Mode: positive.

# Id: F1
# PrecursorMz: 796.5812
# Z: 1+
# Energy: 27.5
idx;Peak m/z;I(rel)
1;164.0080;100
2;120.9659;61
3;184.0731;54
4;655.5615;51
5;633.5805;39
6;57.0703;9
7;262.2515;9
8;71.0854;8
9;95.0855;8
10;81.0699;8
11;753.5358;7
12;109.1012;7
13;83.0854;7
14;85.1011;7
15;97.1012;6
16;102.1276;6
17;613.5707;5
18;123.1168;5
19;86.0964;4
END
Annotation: Best ion formula, uncertain: C43H84NNaO8P+. (p = 0.71). Observed at 21.1 min.
Annotated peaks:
- 655.5615 = C41H76NaO4+
- 164.0080 = C2H8NNaO4P+
- 123.1168 = C9H15+
- 109.1012 = C8H13+
- 102.1276 = C6H16N+
- 97.1012 = C7H13+
- 95.0855 = C7H11+
- 86.0964 = C5H12N+
- 85.1011 = C6H13+
- 83.0854 = C6H11+
- 81.0699 = C6H9+
- 71.0854 = C5H11+
- 57.0703 = C4H9+

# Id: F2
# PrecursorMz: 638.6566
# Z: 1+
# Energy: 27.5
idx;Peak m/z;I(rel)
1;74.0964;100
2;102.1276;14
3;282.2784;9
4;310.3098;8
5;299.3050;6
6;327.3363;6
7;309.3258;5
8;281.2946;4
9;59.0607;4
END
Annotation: Small ions: 102.1276 C6H16N+, 74.0964 C4H12N+. Ranked ion formulas (unconfirmed): C45H84N+ (score 0.14, explains 34%). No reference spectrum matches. Observed at 21.1 min.

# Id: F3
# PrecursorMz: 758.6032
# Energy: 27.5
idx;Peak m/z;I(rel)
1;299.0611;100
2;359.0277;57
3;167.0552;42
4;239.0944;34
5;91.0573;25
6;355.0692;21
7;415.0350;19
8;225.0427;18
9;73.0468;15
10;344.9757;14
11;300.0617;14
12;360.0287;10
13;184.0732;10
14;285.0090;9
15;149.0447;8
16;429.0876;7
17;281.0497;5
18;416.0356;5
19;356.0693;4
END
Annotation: Reads as siloxane background ion. (p = 0.95) The spectrum may be mixed. Observed at 21.1 min.

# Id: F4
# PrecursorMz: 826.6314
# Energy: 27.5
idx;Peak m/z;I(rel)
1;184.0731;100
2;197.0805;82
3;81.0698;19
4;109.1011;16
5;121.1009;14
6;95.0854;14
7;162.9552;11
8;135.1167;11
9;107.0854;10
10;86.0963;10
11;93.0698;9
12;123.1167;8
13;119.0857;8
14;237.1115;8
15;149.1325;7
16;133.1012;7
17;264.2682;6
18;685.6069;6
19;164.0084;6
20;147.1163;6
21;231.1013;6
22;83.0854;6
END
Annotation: Small ions: 149.1325 C11H17+, 147.1163 C11H15+, 135.1167 C10H15+, 133.1012 C10H13+, 123.1167 C9H15+, 121.1009 C9H13+, 119.0857 C9H11+, 109.1011 C8H13+, 107.0854 C8H11+, 95.0854 C7H11+, 93.0698 C7H9+, 86.0963 C5H12N+, 83.0854 C6H11+, 81.0698 C6H9+. Formula: undetermined. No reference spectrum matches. Observed at 21.1 min.

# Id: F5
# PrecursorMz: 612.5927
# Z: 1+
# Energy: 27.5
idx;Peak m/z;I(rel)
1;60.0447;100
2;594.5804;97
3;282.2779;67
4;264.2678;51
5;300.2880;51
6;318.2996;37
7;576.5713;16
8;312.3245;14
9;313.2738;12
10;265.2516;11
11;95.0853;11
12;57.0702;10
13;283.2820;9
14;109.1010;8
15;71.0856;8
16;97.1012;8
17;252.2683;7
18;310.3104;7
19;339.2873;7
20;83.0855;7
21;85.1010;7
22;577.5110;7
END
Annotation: Tentatively the lipid Cer 38:0;O3 (C38H77NO4, [M+H]+). (p = 0.67). Observed at 21.1 min.
Annotated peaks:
- 594.5804 = C38H76NO3+ (H2O lost)
- 576.5713 = C38H74NO2+ (2 H2O lost)
- 318.2996 = C18H40NO3+
- 313.2738 = C19H37O3+
- 312.3245 = C20H42NO+
- 310.3104 = C20H40NO+
- 282.2779 = C18H36NO+
- 265.2516 = C18H33O+
- 264.2678 = C18H34N+
- 252.2683 = C17H34N+
- 109.1010 = C8H13+
- 97.1012 = C7H13+
- 95.0853 = C7H11+
- 85.1010 = C6H13+
- 83.0855 = C6H11+
- 71.0856 = C5H11+
- 60.0447 = C2H6NO+
- 57.0702 = C4H9+

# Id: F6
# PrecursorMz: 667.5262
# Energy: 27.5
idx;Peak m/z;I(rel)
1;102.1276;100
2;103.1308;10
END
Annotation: Ion formula C41H72NaO5+; adduct and structure open. This ion alone may not settle the call. Much of the strong signal is not assigned to this ion. The spectrum may be mixed. Observed at 21.1 min.

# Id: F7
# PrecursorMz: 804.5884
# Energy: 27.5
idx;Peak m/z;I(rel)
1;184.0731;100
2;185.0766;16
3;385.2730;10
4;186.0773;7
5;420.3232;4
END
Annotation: Best ion formula, uncertain: C45H84NNaO7P+. This ion alone may not settle the call. (p = 0.81). Observed at 21.1 min.
Annotated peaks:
- 385.2730 = C25H37O3+

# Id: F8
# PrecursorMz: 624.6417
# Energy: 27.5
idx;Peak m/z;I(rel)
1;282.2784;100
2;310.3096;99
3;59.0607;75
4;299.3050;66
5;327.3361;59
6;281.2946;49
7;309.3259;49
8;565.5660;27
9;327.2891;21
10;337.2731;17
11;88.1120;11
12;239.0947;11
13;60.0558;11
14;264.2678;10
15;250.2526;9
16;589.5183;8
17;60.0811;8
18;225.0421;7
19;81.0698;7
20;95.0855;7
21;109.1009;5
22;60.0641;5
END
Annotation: Small ions: 95.0855 C7H11+, 88.1120 C5H14N+, 81.0698 C6H9+, 60.0811 C3H10N+, 59.0607 C2H7N2+. Formula: undetermined. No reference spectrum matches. Observed at 21.1 min.

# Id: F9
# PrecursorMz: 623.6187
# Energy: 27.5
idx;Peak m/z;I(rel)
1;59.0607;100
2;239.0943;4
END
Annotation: Small ions: 59.0607 C2H7N2+. Ranked ion formulas (unconfirmed): C38H79N4O2+ (score 0.45, explains 72%). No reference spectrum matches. Observed at 21.1 min.

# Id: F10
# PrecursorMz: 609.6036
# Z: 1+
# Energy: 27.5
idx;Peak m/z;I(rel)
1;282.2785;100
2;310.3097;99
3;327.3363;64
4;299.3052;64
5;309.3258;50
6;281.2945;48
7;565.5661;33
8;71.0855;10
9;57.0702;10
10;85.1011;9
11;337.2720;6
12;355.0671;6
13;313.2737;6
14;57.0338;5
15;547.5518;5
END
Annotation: Small ions: 85.1011 C6H13+, 71.0855 C5H11+, 57.0702 C4H9+. Ranked ion formulas (unconfirmed): C37H77N4O2+ (score 0.22, explains 81%). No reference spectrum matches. Observed at 21.1 min.

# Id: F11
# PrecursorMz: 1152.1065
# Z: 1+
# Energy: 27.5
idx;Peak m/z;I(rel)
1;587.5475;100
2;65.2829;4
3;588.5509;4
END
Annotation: Best ion formula, uncertain: C72H144N4NaO4+. This ion alone may not settle the call. Much of the strong signal is not assigned to this ion. Observed at 21.1 min.

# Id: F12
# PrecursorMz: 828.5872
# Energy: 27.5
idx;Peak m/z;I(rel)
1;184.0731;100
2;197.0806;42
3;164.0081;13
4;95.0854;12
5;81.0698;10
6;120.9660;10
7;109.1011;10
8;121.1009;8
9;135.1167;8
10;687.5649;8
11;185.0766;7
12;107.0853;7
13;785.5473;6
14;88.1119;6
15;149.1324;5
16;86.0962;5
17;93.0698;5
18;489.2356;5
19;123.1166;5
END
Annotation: Best ion formula, uncertain: C47H84NNaO7P+. This ion alone may not settle the call. (p = 0.77) The spectrum may be mixed. Observed at 21.1 min.
Annotated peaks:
- 785.5473 = C45H79NaO7P+ (C2H5N lost)
- 489.2356 = C25H39NaO6P+
- 197.0806 = C10H13O4+
- 164.0081 = C2H8NNaO4P+
- 149.1324 = C11H17+
- 135.1167 = C10H15+
- 123.1166 = C9H15+
- 121.1009 = C9H13+
- 109.1011 = C8H13+
- 107.0853 = C8H11+
- 95.0854 = C7H11+
- 93.0698 = C7H9+
- 88.1119 = C5H14N+
- 86.0962 = C5H12N+
- 81.0698 = C6H9+

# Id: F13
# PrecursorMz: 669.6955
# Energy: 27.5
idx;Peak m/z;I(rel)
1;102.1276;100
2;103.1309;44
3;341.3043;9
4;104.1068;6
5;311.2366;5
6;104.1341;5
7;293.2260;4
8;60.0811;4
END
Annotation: Small ions: 104.1068 C5H14NO+, 102.1276 C6H16N+. Formula: undetermined. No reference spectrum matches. Observed at 21.1 min.

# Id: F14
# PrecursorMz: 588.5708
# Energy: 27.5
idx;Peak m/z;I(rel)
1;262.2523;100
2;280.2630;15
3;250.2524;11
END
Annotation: Tentatively the lipid Cer 39:2;O2 (C39H75NO3, [M+H-H2O]+). (p = 0.64) The spectrum may be mixed. Observed at 21.1 min.
Annotated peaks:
- 280.2630 = C18H34NO+
- 262.2523 = C18H32N+
- 250.2524 = C17H32N+

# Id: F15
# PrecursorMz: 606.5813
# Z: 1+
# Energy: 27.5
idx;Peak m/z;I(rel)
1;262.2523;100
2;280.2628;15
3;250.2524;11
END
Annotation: Tentatively the lipid Cer 39:2;O2 (C39H75NO3, [M+H]+). (p = 0.64). Observed at 21.1 min.
Annotated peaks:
- 280.2628 = C18H34NO+
- 262.2523 = C18H32N+
- 250.2524 = C17H32N+

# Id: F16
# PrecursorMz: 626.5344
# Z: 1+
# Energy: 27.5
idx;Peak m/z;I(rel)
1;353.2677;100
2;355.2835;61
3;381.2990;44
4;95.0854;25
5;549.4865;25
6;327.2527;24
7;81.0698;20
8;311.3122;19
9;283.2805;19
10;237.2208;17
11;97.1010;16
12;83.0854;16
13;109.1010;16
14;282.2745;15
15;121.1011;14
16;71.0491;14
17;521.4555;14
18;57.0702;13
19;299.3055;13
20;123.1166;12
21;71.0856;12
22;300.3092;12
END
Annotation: Best ion formula, uncertain: C37H72NO6+. Observed at 21.2 min.
Annotated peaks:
- 549.4865 = C35H65O4+ (C2H7NO2 lost)
- 521.4555 = C33H61O4+
- 381.2990 = C23H41O4+
- 355.2835 = C21H39O4+
- 353.2677 = C21H37O4+
- 327.2527 = C19H35O4+
- 237.2208 = C16H29O+
- 123.1166 = C9H15+
- 121.1011 = C9H13+
- 109.1010 = C8H13+
- 97.1010 = C7H13+
- 95.0854 = C7H11+
- 83.0854 = C6H11+
- 81.0698 = C6H9+
- 71.0856 = C5H11+
- 71.0491 = C4H7O+
- 57.0702 = C4H9+

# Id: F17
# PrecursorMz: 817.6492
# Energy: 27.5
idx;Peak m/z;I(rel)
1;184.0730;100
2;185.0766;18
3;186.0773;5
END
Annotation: Lipid PC 38:1 (C46H90NO8P, [M+H]+); chains and positions are not fixed. What was isolated is the M+1 isotope of that ion. (p = 0.93) The spectrum may be mixed. Observed at 21.2 min.

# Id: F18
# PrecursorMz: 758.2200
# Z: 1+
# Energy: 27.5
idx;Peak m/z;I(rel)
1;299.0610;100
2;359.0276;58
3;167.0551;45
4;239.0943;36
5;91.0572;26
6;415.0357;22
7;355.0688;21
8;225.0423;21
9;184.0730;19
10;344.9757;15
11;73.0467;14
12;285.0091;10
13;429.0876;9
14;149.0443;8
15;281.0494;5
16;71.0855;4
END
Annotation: Reads as siloxane background ion. (p = 0.95). Observed at 21.2 min.

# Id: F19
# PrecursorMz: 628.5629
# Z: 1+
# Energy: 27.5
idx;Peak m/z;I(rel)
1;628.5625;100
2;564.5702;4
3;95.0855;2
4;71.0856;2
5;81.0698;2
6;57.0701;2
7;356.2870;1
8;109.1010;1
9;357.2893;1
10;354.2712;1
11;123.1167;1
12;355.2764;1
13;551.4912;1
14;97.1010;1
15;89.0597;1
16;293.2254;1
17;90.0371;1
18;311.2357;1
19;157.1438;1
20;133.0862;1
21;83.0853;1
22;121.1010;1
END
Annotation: Tentatively the lipid Cer 39:2;O2 (C39H75NO3, [M+Na]+). This ion alone may not settle the call. (p = 0.60). Observed at 21.2 min.
Annotated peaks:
- 628.5625 = precursor
- 564.5702 = C37H74NO2+ (C2HNaO lost)
- 123.1167 = C9H15+
- 121.1010 = C9H13+
- 109.1010 = C8H13+
- 97.1010 = C7H13+
- 95.0855 = C7H11+
- 83.0853 = C6H11+
- 81.0698 = C6H9+
- 71.0856 = C5H11+
- 57.0701 = C4H9+

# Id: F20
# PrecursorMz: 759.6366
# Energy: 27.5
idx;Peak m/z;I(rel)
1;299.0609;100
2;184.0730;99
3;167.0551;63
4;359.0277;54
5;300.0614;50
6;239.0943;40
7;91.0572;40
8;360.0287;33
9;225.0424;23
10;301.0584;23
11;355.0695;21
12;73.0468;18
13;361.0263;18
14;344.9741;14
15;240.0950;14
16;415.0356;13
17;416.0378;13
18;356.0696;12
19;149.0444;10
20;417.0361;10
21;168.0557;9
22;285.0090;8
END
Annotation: Small ions: 149.0444 C5H9O5+. Formula: undetermined. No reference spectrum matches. The spectrum may be mixed. Observed at 21.2 min.

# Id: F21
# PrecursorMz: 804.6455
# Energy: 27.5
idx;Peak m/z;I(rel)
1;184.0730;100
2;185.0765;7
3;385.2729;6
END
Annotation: Likely the lipid PC 37:0 (C45H90NO8P, [M+H]+). (p = 0.89) The spectrum may be mixed. Observed at 21.2 min.
Annotated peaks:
- 385.2729 = C25H37O3+

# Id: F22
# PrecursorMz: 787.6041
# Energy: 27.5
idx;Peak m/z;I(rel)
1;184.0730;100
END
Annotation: Best ion formula, uncertain: C44H85NO8P+. Class: Glycerophospholipids. What was isolated is the M+1 isotope of that ion. (p = 0.89) The spectrum may be mixed. Observed at 21.2 min.

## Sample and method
Instrument: Thermo Q Exactive Orbitrap
Method: positive mode
Run type: pooled QC
Run details: chromatography: Reversed phase; Imtakt Cadenza CD-C18 (150 x 2.1mm, 3um); sample source: Heart; genotype: WT; material: Heart
Project: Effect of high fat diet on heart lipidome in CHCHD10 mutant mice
